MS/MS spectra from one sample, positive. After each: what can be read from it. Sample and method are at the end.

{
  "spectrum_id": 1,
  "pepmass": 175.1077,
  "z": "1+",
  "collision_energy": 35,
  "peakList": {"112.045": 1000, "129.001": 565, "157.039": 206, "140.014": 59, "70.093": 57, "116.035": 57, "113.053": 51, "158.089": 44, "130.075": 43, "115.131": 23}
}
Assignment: Tentative composition C7H15N2O3+. This scan alone may not settle the call. Some main peaks are unassigned, so the spectrum may be mixed. Eluted at 6.8 min.

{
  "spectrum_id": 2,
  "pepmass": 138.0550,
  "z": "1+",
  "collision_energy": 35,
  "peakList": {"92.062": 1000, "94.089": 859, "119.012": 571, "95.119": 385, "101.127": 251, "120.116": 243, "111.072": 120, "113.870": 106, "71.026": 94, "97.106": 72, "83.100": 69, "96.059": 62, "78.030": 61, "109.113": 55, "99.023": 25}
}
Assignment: Tentative composition C7H8NO2+. Some main peaks are unassigned, so the spectrum may be mixed. Eluted at 6.9 min.

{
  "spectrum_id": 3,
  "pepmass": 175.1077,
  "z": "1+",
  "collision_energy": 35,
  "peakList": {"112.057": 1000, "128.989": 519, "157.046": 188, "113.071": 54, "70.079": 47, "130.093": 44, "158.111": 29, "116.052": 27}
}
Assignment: Tentative composition C7H15N2O3+. This scan alone may not settle the call. Some main peaks are unassigned, so the spectrum may be mixed. Eluted at 6.9 min.

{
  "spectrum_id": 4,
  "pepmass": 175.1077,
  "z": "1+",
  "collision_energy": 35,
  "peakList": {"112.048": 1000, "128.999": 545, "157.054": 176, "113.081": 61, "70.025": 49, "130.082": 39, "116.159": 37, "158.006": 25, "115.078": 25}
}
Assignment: Tentative composition C7H15N2O3+. This scan alone may not settle the call. Some main peaks are unassigned, so the spectrum may be mixed. Eluted at 6.9 min.

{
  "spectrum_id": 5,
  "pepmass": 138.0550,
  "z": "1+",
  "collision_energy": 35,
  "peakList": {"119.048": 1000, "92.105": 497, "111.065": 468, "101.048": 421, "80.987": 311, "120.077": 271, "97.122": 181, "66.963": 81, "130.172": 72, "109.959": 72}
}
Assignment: Tentative composition C7H8NO2+. This scan alone may not settle the call. Some main peaks are unassigned, so the spectrum may be mixed. Eluted at 6.9 min.

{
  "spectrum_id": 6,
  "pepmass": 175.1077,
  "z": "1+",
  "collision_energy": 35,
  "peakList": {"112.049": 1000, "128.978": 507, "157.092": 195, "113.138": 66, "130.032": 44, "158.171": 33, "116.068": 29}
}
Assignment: Tentative composition C7H15N2O3+. This scan alone may not settle the call. Some main peaks are unassigned, so the spectrum may be mixed. Eluted at 6.9 min.

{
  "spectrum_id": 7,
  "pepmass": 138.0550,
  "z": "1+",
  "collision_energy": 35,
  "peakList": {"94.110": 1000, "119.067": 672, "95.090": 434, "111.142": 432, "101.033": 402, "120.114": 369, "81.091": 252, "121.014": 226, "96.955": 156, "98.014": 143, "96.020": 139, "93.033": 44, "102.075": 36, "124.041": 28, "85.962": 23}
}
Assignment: Tentative composition C7H8NO2+. This scan alone may not settle the call. Some main peaks are unassigned, so the spectrum may be mixed. Eluted at 6.9 min.

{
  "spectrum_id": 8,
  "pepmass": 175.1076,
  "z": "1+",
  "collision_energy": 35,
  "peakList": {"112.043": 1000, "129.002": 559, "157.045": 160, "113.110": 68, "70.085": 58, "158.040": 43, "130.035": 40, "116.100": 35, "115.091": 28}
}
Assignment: Tentative composition C7H15N2O3+. This scan alone may not settle the call. Some main peaks are unassigned, so the spectrum may be mixed. Eluted at 6.9 min.

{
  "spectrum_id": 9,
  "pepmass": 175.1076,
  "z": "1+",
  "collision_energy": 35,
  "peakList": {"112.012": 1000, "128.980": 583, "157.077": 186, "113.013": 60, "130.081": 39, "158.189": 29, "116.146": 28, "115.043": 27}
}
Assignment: Tentative composition C7H15N2O3+. This scan alone may not settle the call. Some main peaks are unassigned, so the spectrum may be mixed. Eluted at 6.9 min.

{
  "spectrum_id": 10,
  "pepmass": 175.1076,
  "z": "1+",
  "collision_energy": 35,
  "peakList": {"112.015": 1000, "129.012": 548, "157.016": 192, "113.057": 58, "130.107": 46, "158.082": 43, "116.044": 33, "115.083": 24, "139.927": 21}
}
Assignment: Tentative composition C7H15N2O3+. This scan alone may not settle the call. Some main peaks are unassigned, so the spectrum may be mixed. Eluted at 6.9 min.

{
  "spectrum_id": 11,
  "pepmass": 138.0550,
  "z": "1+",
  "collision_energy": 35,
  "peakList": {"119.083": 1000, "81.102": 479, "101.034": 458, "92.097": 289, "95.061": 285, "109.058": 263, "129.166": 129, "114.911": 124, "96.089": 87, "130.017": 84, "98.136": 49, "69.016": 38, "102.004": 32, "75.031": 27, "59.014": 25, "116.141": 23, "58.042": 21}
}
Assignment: Tentative composition C7H8NO2+. This scan alone may not settle the call. Some main peaks are unassigned, so the spectrum may be mixed. Eluted at 7.0 min.

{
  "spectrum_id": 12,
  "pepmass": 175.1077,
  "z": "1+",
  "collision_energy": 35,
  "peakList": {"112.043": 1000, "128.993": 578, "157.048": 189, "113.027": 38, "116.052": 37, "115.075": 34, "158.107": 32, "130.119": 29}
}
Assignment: Tentative composition C7H15N2O3+. This scan alone may not settle the call. Some main peaks are unassigned, so the spectrum may be mixed. Eluted at 7.0 min.

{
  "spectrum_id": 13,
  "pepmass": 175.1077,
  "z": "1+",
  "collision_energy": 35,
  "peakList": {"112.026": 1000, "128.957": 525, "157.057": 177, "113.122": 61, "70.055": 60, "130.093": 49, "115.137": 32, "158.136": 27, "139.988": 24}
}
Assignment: Tentative composition C7H15N2O3+. This scan alone may not settle the call. Eluted at 7.0 min.

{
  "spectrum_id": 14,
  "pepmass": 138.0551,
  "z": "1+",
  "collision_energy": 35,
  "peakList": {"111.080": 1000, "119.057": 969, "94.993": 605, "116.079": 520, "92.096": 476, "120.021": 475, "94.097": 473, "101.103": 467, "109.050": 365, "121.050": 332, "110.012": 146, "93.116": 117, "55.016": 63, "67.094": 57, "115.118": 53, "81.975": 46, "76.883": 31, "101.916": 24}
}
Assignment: Tentative composition C7H8NO2+. This scan alone may not settle the call. Some main peaks are unassigned, so the spectrum may be mixed. Eluted at 7.0 min.

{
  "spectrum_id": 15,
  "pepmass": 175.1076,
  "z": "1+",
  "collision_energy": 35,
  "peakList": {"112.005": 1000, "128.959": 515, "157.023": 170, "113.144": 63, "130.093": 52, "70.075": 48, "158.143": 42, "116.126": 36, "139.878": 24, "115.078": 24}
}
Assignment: Tentative composition C7H15N2O3+. This scan alone may not settle the call. Some main peaks are unassigned, so the spectrum may be mixed. Eluted at 7.0 min.

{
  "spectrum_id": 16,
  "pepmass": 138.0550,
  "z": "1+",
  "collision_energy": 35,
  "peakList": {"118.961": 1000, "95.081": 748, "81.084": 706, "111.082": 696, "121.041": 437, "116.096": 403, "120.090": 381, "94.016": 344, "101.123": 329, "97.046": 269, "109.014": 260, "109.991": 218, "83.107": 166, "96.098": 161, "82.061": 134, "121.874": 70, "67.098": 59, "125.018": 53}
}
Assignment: Tentative composition C7H8NO2+. This scan alone may not settle the call. Some main peaks are unassigned, so the spectrum may be mixed. Eluted at 7.0 min.

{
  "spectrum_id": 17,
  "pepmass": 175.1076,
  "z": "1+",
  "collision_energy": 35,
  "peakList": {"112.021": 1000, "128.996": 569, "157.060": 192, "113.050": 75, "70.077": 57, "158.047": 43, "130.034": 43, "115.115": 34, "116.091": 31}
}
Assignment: Tentative composition C7H15N2O3+. This scan alone may not settle the call. Some main peaks are unassigned, so the spectrum may be mixed. Eluted at 7.0 min.

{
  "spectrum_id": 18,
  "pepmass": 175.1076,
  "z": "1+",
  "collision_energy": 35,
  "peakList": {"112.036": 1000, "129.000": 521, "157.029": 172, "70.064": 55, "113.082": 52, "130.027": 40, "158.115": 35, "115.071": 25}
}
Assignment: Tentative composition C7H15N2O3+. This scan alone may not settle the call. Some main peaks are unassigned, so the spectrum may be mixed. Eluted at 7.0 min.

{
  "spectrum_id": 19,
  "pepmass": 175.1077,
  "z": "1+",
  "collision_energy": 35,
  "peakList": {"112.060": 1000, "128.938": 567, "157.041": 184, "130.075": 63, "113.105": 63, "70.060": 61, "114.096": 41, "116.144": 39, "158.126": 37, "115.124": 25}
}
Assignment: Tentative composition C7H15N2O3+. This scan alone may not settle the call. Some main peaks are unassigned, so the spectrum may be mixed. Eluted at 7.1 min.

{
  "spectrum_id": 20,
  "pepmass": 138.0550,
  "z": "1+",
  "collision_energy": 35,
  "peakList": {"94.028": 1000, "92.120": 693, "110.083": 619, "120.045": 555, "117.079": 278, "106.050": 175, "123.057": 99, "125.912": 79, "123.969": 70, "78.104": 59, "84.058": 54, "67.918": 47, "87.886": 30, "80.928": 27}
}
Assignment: Tentative composition C7H8NO2+. Some main peaks are unassigned, so the spectrum may be mixed. Eluted at 7.1 min.

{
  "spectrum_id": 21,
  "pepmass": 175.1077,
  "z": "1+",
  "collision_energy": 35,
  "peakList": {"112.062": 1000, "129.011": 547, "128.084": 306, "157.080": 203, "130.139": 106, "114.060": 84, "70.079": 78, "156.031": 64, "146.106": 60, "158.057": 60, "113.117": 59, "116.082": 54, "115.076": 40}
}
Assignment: Tentative composition C7H15N2O3+. This scan alone may not settle the call. Eluted at 7.1 min.

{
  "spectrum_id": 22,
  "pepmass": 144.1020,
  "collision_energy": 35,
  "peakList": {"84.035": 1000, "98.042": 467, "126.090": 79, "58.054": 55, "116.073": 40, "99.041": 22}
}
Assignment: Tentative composition C7H14NO2+. This scan alone may not settle the call. Some main peaks are unassigned, so the spectrum may be mixed. Eluted at 7.1 min.

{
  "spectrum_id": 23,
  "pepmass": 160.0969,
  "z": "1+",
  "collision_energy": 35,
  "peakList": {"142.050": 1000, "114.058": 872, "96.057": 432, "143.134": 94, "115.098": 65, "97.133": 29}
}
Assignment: Tentative composition C7H14NO3+. This scan alone may not settle the call. Some main peaks are unassigned, so the spectrum may be mixed. Eluted at 7.1 min.

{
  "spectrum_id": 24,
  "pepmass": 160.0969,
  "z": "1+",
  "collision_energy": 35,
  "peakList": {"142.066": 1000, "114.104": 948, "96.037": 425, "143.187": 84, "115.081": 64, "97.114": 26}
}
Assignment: Ion formula C7H14NO3+; adduct and structure open. This scan alone may not settle the call. Some main peaks are unassigned, so the spectrum may be mixed. Eluted at 7.2 min.

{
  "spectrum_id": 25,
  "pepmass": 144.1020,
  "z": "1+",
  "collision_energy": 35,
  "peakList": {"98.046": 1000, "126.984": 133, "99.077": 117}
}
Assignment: Tentative composition C7H14NO2+. Some main peaks are unassigned, so the spectrum may be mixed. Eluted at 7.2 min.

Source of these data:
Listed for the study as a whole: Jatropha curcas, blank sample
Acquired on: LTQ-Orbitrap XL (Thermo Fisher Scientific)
Run details: organism: Jatropha curcas; tissue: fruit; dev stage: stage 1 (female flower-buds)
Study: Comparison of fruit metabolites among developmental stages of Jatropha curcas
